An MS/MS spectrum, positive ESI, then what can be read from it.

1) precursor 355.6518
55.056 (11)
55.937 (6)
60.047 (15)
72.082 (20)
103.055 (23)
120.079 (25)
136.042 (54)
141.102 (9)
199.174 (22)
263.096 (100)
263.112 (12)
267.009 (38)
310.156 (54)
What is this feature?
Small ions: 103.055 C8H7+, 72.082 C4H10N+. Formula: undetermined. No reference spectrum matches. Observed at 4.9 min.

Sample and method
Source given for the study: vinegar
Mass spectrometer: Agilent 5977B,  TripleTOF5600
Material: commercial vinegar
Title: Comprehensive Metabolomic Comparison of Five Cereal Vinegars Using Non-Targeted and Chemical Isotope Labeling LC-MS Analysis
Keywords: GC-MS, LC-MS
